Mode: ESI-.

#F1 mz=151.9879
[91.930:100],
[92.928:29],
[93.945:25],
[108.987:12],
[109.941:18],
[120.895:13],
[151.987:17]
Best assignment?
Reads as inorganic or metal-containing ion. Elutes at 4.3 min. CE 21.5.

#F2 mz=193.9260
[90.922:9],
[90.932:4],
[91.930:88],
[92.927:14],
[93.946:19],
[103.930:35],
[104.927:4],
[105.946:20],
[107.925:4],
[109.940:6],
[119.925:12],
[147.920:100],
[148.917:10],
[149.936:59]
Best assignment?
Reads as inorganic or metal-containing ion. Elutes at 4.3 min. CE 21.5.

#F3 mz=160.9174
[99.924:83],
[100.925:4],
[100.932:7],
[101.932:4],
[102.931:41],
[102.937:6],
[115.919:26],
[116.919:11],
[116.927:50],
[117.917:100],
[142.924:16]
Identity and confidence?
Reads as inorganic or metal-containing ion. The spectrum may be mixed. Elutes at 4.4 min. CE 21.5.

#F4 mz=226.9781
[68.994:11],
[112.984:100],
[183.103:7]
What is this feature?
Reads as inorganic or metal-containing ion. This scan alone may not settle the call. Elutes at 4.3 min. CE 21.5.

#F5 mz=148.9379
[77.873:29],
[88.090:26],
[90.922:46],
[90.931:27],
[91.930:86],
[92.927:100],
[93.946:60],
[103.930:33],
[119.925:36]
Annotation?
Reads as inorganic or metal-containing ion. The spectrum may be mixed. Elutes at 4.4 min. CE 21.5.

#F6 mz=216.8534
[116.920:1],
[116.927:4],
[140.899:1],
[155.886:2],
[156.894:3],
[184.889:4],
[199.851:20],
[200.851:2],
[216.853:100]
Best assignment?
Reads as inorganic or metal-containing ion. Elutes at 4.3 min. CE 21.5.

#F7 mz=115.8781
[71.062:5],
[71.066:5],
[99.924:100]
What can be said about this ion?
Reads as inorganic or metal-containing ion. This scan alone may not settle the call. The spectrum may be mixed. Elutes at 4.4 min. CE 21.5.

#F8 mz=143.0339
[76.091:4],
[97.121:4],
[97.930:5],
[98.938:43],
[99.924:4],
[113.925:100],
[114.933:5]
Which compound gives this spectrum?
Reads as inorganic or metal-containing ion. The spectrum may be mixed. Elutes at 4.3 min. CE 21.5.

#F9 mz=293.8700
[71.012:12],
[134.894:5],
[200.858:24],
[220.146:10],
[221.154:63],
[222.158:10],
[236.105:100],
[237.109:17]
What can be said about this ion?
Reads as inorganic or metal-containing ion. This scan alone may not settle the call. The spectrum may be mixed. Elutes at 4.4 min. CE 21.5.

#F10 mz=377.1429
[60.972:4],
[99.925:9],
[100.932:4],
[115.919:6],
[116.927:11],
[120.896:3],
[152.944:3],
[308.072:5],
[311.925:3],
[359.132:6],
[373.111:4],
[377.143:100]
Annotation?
Probably not a sample metabolite as such: iron adduct ion, FeC16H32NO3Cl-. Elutes at 4.3 min. CE 21.5.

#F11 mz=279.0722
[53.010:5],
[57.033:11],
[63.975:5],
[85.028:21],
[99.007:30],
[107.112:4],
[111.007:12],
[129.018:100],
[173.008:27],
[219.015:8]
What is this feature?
Ion formula C10H15O9-; adduct and structure open. Elutes at 4.4 min. CE 21.5.

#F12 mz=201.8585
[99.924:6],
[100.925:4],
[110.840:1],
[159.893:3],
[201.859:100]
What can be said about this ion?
Reads as inorganic or metal-containing ion. Elutes at 4.3 min. CE 21.5.

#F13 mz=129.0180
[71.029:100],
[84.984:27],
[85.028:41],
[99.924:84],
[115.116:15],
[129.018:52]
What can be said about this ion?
Reads as inorganic or metal-containing ion. This scan alone may not settle the call. The spectrum may be mixed. Elutes at 4.3 min. CE 21.5.

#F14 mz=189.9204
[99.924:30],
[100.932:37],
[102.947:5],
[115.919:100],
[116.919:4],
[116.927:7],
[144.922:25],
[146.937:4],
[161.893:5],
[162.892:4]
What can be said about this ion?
Reads as inorganic or metal-containing ion. Elutes at 4.3 min. CE 21.5.

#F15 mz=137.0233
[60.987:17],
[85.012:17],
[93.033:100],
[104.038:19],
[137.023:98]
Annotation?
Reads as inorganic or metal-containing ion. This scan alone may not settle the call. The spectrum may be mixed. Elutes at 4.3 min. CE 21.5.

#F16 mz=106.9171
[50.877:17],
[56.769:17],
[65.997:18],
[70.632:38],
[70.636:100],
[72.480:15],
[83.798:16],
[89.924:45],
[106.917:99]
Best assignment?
Reads as inorganic or metal-containing ion. This scan alone may not settle the call. Elutes at 4.4 min. CE 21.5.

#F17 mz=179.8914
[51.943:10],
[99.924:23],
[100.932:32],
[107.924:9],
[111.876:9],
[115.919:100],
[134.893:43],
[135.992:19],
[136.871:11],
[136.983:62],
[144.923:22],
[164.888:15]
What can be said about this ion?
Reads as inorganic or metal-containing ion. Elutes at 4.3 min. CE 21.5.

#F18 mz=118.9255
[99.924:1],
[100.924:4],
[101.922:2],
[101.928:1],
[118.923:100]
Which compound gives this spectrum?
Reads as inorganic or metal-containing ion. Elutes at 4.4 min. CE 21.5.

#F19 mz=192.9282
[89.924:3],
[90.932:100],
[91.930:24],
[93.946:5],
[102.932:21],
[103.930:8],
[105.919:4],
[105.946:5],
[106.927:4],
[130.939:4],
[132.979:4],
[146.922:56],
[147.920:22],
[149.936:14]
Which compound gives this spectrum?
Reads as inorganic or metal-containing ion. Elutes at 4.3 min. CE 21.5.

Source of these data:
Organism: Solanum lycopersicum
Acquired on: Thermo Q Exactive Plus Orbitrap
Study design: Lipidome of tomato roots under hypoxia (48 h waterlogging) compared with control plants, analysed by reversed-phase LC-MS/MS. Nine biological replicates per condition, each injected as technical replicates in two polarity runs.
Sample: method: C30 reversed phase, negative mode; extract: isopropanol/chloroform/methanol lipid extraction; material: roots; strain: Moneymaker; treatment: hypoxia (48 h waterlogging)
Dataset: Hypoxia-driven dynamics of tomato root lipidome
